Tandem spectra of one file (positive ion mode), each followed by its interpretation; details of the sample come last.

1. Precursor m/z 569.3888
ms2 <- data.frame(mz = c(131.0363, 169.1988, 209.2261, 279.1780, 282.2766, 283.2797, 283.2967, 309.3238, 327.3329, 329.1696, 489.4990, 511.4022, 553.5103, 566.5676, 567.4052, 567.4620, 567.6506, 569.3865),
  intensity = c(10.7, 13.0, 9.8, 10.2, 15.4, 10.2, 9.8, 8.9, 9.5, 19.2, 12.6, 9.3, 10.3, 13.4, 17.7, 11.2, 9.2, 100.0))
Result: Tentative composition C30H58NaO6S+. Another ion of the same compound would help confirm this. Eluted at 9.3 min.

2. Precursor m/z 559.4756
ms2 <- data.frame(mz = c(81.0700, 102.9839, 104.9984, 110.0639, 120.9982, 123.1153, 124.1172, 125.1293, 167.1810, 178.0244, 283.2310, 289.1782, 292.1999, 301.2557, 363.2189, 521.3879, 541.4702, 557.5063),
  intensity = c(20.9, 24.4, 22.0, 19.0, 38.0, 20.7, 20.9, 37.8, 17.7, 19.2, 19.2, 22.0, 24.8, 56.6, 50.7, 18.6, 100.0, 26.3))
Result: Tentative composition C36H63O4+. This scan alone may not settle the call. Some main peaks are unassigned, so the spectrum may be mixed. Eluted at 9.3 min.

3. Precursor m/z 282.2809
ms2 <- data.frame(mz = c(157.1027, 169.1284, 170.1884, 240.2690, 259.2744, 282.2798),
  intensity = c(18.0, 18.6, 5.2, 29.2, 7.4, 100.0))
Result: Ion formula C18H36NO+; adduct and structure open. This scan alone may not settle the call. Eluted at 9.3 min.

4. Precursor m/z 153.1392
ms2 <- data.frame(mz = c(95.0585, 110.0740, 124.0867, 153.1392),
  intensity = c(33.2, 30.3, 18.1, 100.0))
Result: Tentative composition C9H17N2+. Eluted at 9.3 min.

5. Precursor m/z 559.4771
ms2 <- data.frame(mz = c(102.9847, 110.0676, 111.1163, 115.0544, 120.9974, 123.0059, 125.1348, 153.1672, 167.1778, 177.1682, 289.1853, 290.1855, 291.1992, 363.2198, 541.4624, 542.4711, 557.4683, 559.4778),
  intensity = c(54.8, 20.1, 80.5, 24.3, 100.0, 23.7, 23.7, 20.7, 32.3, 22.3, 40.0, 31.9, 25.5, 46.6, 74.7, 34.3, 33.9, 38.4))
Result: Tentative composition C36H63O4+. This scan alone may not settle the call. Some main peaks are unassigned, so the spectrum may be mixed. Eluted at 9.3 min.

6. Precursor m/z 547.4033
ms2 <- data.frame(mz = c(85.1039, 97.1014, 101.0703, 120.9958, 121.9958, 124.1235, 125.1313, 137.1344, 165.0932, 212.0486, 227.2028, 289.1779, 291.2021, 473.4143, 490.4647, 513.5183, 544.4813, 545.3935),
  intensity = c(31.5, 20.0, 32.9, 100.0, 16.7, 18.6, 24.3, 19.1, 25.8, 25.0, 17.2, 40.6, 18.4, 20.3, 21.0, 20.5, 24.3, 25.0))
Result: Tentative composition C30H59O6S+. Eluted at 9.4 min.

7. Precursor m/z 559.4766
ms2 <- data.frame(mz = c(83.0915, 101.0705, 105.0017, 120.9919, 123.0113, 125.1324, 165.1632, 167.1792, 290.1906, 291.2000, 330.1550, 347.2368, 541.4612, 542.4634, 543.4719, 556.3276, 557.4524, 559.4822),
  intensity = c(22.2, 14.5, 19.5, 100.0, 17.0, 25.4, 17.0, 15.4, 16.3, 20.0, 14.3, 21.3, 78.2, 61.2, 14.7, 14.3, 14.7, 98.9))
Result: Fragments with one fitting formula: 167.1792 C12H23+, 165.1632 C12H21+, 125.1324 C9H17+, 101.0705 C4H9N2O+. Formula: undetermined. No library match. Eluted at 9.4 min.

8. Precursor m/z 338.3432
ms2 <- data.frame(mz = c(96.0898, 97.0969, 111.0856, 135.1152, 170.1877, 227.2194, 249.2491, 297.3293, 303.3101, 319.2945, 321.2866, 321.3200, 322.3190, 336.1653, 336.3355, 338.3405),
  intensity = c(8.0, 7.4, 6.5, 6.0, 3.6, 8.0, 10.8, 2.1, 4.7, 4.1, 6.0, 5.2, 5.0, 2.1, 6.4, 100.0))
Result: Tentative composition C22H44NO+. This scan alone may not settle the call. Eluted at 9.4 min.

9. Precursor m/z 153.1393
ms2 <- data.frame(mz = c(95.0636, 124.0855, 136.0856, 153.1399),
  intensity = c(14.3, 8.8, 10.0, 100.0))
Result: Tentative composition C9H17N2+. This scan alone may not settle the call. Eluted at 9.5 min.

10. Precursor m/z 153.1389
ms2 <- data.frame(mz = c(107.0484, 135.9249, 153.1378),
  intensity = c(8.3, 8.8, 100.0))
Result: Tentative composition C9H17N2+. This scan alone may not settle the call. Eluted at 9.5 min.

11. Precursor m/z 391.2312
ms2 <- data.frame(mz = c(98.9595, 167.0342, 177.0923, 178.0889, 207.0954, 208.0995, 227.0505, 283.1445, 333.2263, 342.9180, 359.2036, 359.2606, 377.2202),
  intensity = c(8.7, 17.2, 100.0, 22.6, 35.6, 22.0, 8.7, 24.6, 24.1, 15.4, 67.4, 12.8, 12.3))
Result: Likely Hexa(methoxymethyl)melamine, COCN(COC)c1nc(N(COC)COC)nc(N(COC)COC)n1 (C15H30N6O6, [M+H]+). Eluted at 9.5 min.

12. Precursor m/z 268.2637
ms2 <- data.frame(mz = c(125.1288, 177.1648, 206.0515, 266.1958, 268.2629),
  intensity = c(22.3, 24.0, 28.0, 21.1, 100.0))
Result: Tentative composition C17H34NO+. Eluted at 9.5 min.

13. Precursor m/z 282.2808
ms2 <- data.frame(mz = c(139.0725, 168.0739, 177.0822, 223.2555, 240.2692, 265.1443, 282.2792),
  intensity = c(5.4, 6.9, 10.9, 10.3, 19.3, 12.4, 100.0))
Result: Tentative composition C18H36NO+. Eluted at 9.5 min.

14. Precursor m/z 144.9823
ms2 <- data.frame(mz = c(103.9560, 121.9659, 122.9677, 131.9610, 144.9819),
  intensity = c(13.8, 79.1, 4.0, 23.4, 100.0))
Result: Likely iron adduct ion: FeC3H7NO2+. This scan alone may not settle the call. Eluted at 9.5 min.

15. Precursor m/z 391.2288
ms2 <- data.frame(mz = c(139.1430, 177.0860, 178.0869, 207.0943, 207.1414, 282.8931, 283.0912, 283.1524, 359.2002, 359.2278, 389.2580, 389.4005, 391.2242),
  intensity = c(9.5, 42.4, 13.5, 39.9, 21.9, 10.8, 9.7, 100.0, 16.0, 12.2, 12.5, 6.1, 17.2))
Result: Likely Hexa(methoxymethyl)melamine, COCN(COC)c1nc(N(COC)COC)nc(N(COC)COC)n1 (C15H30N6O6, [M+H]+). This scan alone may not settle the call. Eluted at 9.5 min.
Candidates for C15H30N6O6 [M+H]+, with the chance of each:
  Hexa(methoxymethyl)melamine, COCN(COC)c1nc(N(COC)COC)nc(N(COC)COC)n1 (0.78)
  other (0.22)
Peak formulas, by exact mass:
  177.0860 C6H13N2O4+
  283.1524 C13H21N3O4+•

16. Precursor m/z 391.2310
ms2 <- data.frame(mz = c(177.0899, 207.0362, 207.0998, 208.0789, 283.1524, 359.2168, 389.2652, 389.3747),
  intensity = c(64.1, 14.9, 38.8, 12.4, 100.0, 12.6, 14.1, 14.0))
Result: [M+H]+ of C15H30N6O6; probably Hexa(methoxymethyl)melamine, COCN(COC)c1nc(N(COC)COC)nc(N(COC)COC)n1 or a near isomer. Eluted at 9.5 min.
Candidates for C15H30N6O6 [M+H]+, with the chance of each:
  Hexa(methoxymethyl)melamine, COCN(COC)c1nc(N(COC)COC)nc(N(COC)COC)n1 (0.46)
  other (0.54)
Peak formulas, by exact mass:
  207.0362 C4H7N4O6+
  283.1524 C13H21N3O4+•

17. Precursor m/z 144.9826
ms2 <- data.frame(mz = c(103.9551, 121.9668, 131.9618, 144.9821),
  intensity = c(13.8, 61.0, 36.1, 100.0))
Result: Reads as inorganic or metal-containing ion. Eluted at 9.5 min.

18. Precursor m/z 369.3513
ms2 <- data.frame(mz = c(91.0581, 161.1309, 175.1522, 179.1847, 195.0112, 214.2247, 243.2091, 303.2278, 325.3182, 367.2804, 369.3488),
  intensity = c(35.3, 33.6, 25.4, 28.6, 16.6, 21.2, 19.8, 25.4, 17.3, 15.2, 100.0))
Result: Ion formula C27H45+; adduct and structure open. This scan alone may not settle the call. Eluted at 9.5 min.

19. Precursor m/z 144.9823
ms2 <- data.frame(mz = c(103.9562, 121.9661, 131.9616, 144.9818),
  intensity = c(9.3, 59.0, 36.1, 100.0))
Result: Reads as inorganic or metal-containing ion. Eluted at 9.6 min.

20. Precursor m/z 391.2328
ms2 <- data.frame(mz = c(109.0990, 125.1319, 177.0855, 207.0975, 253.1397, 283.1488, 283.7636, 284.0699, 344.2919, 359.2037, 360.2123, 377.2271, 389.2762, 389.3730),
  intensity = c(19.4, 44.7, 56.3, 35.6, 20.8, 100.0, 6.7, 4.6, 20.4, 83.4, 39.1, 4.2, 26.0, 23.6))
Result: [M+H]+ of C15H30N6O6; probably Hexa(methoxymethyl)melamine, COCN(COC)c1nc(N(COC)COC)nc(N(COC)COC)n1 or a near isomer. Likely class: Organonitrogen compounds. Eluted at 9.6 min.
Candidates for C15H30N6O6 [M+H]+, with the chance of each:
  Hexa(methoxymethyl)melamine, COCN(COC)c1nc(N(COC)COC)nc(N(COC)COC)n1 (0.44)
  other (0.56)
Peak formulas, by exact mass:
  125.1319 C9H17+
  253.1397 C9H21N2O6+
  359.2037 C14H27N6O5+ (loss of CH4O)
  360.2123 C14H28N6O5+•

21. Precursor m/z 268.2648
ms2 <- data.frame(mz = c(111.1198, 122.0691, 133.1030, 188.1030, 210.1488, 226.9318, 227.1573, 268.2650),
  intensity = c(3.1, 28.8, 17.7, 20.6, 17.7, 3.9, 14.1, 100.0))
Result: Tentative composition C17H34NO+. This scan alone may not settle the call. Eluted at 9.6 min.

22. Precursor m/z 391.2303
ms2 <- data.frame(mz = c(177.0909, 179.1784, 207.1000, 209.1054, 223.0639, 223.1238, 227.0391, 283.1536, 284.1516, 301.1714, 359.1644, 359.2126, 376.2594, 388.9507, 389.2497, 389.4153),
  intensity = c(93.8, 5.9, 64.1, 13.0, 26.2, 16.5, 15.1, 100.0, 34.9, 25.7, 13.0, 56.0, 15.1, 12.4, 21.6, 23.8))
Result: Likely Hexa(methoxymethyl)melamine, COCN(COC)c1nc(N(COC)COC)nc(N(COC)COC)n1 (C15H30N6O6, [M+H]+). Eluted at 9.6 min.

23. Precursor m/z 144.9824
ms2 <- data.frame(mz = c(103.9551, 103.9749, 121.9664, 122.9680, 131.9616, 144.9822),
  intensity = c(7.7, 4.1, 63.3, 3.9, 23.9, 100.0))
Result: Likely iron adduct ion: FeC3H7NO2+. This scan alone may not settle the call. Eluted at 9.7 min.

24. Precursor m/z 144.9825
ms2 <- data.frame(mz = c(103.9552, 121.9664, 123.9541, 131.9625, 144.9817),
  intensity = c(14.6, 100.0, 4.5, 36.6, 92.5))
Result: Reads as inorganic or metal-containing ion. Eluted at 9.7 min.

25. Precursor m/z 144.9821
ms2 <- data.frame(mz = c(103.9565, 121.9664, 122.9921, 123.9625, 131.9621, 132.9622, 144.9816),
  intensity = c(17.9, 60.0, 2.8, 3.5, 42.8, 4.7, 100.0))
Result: Reads as inorganic or metal-containing ion. Eluted at 9.8 min.

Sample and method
Organism or sample type: Homo sapiens
Acquired on: maXis
Preparation in this study: Saliva extracted with methanol-water (4:1); reverse-phase C18 LC-MS/MS, positive electrospray ionisation, maXis QTOF; features processed with MZmine2 and GNPS.
Run details: material: saliva; extract: methanol-water (4:1); method: C18 reverse phase, ESI positive, maXis; clinical group: healthy, caries free; dentition stage: Primary
Data set: Children Saliva
